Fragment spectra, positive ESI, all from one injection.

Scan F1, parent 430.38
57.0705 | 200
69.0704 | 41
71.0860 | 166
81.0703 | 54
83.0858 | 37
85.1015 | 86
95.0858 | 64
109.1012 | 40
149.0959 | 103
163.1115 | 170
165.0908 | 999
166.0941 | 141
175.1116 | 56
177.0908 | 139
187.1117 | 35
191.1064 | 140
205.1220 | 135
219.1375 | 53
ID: By mass alone: 163.1115 C11H15O+, 149.0959 C10H13O+, 95.0858 C7H11+, 85.1015 C6H13+, 81.0703 C6H9+, 71.0860 C5H11+. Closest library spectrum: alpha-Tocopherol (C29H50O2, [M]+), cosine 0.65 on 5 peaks; too weak to name it. Retention time: 573 s.

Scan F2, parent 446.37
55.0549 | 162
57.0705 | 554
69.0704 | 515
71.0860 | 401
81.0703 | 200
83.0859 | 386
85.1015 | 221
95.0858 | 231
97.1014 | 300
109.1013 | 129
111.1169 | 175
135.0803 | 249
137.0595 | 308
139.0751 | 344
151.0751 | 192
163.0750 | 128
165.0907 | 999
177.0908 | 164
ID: Best ion formula, uncertain: C29H49O3+. What was isolated is the M+1 isotope of that ion. (p = 0.71). Retention time: 579 s.

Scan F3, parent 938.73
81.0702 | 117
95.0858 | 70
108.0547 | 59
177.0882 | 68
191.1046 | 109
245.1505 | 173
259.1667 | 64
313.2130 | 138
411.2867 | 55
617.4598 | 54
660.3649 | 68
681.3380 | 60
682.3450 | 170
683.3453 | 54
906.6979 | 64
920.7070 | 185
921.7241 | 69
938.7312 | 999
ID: By mass alone: 95.0858 C7H11+, 81.0702 C6H9+. Retention time: 570 s.

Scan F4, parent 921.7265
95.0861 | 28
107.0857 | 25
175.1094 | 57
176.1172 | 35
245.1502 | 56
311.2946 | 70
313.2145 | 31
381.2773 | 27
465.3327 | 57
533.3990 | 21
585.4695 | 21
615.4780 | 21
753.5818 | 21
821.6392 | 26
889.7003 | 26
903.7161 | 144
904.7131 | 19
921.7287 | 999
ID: By mass alone: 107.0857 C8H11+, 95.0861 C7H11+. Retention time: 579 s.

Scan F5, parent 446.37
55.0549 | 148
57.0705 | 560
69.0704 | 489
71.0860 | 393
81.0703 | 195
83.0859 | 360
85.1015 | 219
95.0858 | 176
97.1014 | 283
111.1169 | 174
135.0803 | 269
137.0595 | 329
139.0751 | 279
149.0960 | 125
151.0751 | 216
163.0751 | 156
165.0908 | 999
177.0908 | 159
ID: By mass alone: 149.0960 C10H13O+, 135.0803 C9H11O+, 111.1169 C8H15+, 97.1014 C7H13+, 95.0858 C7H11+, 85.1015 C6H13+, 83.0859 C6H11+, 81.0703 C6H9+, 71.0860 C5H11+, 69.0704 C5H9+. Retention time: 575 s.

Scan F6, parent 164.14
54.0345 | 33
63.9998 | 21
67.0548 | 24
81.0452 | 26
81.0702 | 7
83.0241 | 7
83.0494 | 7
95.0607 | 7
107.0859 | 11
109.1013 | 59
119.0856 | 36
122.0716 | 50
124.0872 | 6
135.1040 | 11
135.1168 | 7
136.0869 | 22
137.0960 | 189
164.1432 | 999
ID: Unassigned. Retention time: 580 s.

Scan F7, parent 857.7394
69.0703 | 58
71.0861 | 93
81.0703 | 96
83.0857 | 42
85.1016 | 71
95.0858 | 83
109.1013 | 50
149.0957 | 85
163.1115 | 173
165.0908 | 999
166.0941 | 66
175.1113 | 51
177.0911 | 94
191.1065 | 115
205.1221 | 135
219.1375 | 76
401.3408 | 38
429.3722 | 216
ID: By mass alone: 163.1115 C11H15O+, 149.0957 C10H13O+, 109.1013 C8H13+, 95.0858 C7H11+, 85.1016 C6H13+, 81.0703 C6H9+, 71.0861 C5H11+, 69.0703 C5H9+. Retention time: 580 s.

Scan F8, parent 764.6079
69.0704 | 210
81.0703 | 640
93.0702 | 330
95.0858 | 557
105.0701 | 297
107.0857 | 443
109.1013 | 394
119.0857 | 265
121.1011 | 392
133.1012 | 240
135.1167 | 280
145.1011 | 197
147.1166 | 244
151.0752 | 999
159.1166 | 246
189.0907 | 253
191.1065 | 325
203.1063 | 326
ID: By mass alone: 159.1166 C12H15+, 147.1166 C11H15+, 145.1011 C11H13+, 119.0857 C9H11+, 109.1013 C8H13+, 107.0857 C8H11+, 105.0701 C8H9+, 95.0858 C7H11+, 93.0702 C7H9+, 81.0703 C6H9+, 69.0704 C5H9+. Retention time: 572 s.

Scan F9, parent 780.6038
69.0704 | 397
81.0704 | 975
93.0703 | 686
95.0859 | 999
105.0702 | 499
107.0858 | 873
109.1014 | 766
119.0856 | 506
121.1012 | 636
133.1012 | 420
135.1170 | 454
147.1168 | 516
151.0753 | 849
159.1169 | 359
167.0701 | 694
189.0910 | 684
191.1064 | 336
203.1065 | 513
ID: By mass alone: 159.1169 C12H15+, 147.1168 C11H15+, 119.0856 C9H11+, 109.1014 C8H13+, 107.0858 C8H11+, 105.0702 C8H9+, 95.0859 C7H11+, 93.0703 C7H9+, 81.0704 C6H9+, 69.0704 C5H9+. Retention time: 572 s.

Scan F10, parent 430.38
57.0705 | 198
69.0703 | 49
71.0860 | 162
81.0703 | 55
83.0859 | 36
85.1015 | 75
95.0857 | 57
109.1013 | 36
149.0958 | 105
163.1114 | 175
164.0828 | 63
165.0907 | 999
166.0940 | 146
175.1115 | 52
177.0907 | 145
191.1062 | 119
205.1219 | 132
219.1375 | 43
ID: By mass alone: 163.1114 C11H15O+, 149.0958 C10H13O+, 95.0857 C7H11+, 85.1015 C6H13+, 81.0703 C6H9+, 71.0860 C5H11+. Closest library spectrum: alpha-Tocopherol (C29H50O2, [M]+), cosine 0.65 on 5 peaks; too weak to name it. Retention time: 576 s.

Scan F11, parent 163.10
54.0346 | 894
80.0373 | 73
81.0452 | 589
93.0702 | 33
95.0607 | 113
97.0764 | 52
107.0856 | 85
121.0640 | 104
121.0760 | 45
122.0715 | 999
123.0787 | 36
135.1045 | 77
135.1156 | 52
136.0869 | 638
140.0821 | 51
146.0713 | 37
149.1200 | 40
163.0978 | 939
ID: By mass alone: 122.0715 C6H8N3+, 107.0856 C8H11+, 95.0607 C5H7N2+, 81.0452 C4H5N2+. Retention time: 572 s.

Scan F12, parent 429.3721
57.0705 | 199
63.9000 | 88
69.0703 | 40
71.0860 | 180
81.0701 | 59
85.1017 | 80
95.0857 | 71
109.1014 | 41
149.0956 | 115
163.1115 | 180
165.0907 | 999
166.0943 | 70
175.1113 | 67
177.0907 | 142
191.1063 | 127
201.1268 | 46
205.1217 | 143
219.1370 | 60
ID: By mass alone: 163.1115 C11H15O+, 95.0857 C7H11+, 85.1017 C6H13+, 81.0701 C6H9+, 71.0860 C5H11+. Retention time: 579 s.

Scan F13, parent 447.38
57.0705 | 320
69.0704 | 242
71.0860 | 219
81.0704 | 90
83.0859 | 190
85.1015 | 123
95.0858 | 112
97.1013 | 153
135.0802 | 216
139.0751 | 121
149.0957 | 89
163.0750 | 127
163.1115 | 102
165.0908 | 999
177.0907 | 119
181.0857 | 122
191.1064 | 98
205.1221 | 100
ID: By mass alone: 163.1115 C11H15O+, 135.0802 C9H11O+, 97.1013 C7H13+, 95.0858 C7H11+, 85.1015 C6H13+, 83.0859 C6H11+, 81.0704 C6H9+, 71.0860 C5H11+, 69.0704 C5H9+. Retention time: 575 s.

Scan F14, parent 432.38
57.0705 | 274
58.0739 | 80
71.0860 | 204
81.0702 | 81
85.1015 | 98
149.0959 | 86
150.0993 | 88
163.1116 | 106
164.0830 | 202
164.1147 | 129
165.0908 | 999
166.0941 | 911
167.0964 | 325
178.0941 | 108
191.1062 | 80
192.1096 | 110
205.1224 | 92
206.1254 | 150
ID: By mass alone: 163.1116 C11H15O+, 149.0959 C10H13O+, 85.1015 C6H13+, 81.0702 C6H9+, 71.0860 C5H11+. Retention time: 574 s.

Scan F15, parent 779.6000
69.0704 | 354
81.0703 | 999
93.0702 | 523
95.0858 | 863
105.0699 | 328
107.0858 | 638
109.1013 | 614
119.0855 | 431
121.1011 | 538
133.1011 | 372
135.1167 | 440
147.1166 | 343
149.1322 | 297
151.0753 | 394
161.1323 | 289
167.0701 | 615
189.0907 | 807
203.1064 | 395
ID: By mass alone: 161.1323 C12H17+, 149.1322 C11H17+, 147.1166 C11H15+, 119.0855 C9H11+, 109.1013 C8H13+, 107.0858 C8H11+, 105.0699 C8H9+, 95.0858 C7H11+, 93.0702 C7H9+, 81.0703 C6H9+, 69.0704 C5H9+. Retention time: 574 s.

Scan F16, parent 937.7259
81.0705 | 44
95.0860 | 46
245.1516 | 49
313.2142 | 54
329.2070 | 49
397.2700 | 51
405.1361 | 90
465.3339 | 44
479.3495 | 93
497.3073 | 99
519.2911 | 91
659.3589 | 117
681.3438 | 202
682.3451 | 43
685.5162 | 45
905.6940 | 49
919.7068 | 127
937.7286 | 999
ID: By mass alone: 95.0860 C7H11+. Retention time: 571 s.

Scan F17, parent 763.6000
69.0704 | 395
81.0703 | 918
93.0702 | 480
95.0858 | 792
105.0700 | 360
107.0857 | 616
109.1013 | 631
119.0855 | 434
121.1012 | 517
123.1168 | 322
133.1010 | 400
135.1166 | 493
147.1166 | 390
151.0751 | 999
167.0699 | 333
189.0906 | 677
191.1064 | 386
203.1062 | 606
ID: By mass alone: 147.1166 C11H15+, 123.1168 C9H15+, 119.0855 C9H11+, 109.1013 C8H13+, 107.0857 C8H11+, 105.0700 C8H9+, 95.0858 C7H11+, 93.0702 C7H9+, 81.0703 C6H9+, 69.0704 C5H9+. Retention time: 573 s.

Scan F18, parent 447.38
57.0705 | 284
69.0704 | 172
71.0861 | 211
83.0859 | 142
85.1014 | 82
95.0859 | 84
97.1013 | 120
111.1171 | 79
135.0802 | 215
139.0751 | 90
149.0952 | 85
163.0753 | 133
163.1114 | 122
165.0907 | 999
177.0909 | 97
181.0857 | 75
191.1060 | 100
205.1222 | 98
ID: By mass alone: 163.1114 C11H15O+, 135.0802 C9H11O+, 111.1171 C8H15+, 97.1013 C7H13+, 95.0859 C7H11+, 85.1014 C6H13+, 83.0859 C6H11+, 71.0861 C5H11+, 69.0704 C5H9+. Retention time: 579 s.

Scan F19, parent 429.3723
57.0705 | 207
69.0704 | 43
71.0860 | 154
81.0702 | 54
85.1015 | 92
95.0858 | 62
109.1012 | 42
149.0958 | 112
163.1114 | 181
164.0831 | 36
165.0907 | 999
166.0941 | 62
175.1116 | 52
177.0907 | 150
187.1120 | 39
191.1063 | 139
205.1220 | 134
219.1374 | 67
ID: By mass alone: 163.1114 C11H15O+, 149.0958 C10H13O+, 95.0858 C7H11+, 85.1015 C6H13+, 81.0702 C6H9+, 71.0860 C5H11+. Retention time: 576 s.

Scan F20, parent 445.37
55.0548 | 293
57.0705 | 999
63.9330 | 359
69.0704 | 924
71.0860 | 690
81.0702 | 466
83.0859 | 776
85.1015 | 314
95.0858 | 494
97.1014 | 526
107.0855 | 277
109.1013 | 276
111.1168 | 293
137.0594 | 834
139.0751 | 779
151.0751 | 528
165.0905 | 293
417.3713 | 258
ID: By mass alone: 111.1168 C8H15+, 109.1013 C8H13+, 107.0855 C8H11+, 97.1014 C7H13+, 95.0858 C7H11+, 85.1015 C6H13+, 83.0859 C6H11+, 81.0702 C6H9+, 71.0860 C5H11+, 69.0704 C5H9+, 55.0548 C4H7+. Retention time: 578 s.

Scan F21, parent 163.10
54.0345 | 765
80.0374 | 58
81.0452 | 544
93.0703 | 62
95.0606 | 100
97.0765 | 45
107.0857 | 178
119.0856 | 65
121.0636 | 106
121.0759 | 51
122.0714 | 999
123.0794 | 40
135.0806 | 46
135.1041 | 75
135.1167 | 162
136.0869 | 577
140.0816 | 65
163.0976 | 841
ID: By mass alone: 119.0856 C9H11+, 107.0857 C8H11+, 95.0606 C5H7N2+, 93.0703 C7H9+, 81.0452 C4H5N2+. Retention time: 580 s.

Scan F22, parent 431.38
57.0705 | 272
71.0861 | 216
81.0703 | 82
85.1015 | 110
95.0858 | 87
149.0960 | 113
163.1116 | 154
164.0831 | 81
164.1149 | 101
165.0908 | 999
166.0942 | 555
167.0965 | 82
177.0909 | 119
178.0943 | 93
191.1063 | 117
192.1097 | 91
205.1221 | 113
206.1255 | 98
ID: By mass alone: 163.1116 C11H15O+, 149.0960 C10H13O+, 95.0858 C7H11+, 85.1015 C6H13+, 81.0703 C6H9+, 71.0861 C5H11+. Retention time: 572 s.

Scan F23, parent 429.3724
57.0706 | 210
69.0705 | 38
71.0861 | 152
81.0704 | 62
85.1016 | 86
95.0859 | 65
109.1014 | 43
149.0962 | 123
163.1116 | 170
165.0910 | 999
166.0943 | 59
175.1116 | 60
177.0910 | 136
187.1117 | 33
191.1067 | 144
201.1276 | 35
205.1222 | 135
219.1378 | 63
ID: By mass alone: 163.1116 C11H15O+, 149.0962 C10H13O+, 95.0859 C7H11+, 85.1016 C6H13+, 81.0704 C6H9+, 71.0861 C5H11+. Retention time: 572 s.

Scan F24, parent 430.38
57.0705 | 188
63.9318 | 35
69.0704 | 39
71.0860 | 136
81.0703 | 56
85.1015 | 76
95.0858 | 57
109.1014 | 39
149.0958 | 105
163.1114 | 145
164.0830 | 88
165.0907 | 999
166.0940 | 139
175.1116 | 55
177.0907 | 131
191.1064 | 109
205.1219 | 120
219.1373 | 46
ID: By mass alone: 163.1114 C11H15O+, 149.0958 C10H13O+, 95.0858 C7H11+, 85.1015 C6H13+, 81.0703 C6H9+, 71.0860 C5H11+. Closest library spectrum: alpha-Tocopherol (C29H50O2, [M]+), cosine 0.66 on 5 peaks; too weak to name it. Retention time: 580 s.

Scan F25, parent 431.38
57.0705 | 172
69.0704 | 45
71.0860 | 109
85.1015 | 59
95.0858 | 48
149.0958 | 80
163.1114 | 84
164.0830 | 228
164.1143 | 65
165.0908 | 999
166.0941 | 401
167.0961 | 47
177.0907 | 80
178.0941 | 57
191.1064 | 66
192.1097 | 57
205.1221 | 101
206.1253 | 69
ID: By mass alone: 163.1114 C11H15O+, 149.0958 C10H13O+, 85.1015 C6H13+, 71.0860 C5H11+. Retention time: 580 s.

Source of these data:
Species: Euphorbiaceae
Mass spectrometer: Q-Exactive Plus
Preparation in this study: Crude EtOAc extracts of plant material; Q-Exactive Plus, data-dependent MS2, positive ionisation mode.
Extract: ethyl acetate
Method: Q-Exactive Plus, ddMS2, positive mode
Setting: New Caledonia
Material: plant crude extract
Project: New Caledonian Euphorbiaceae part1
Tags: euphorbiaceae, new-caledonia
Accession: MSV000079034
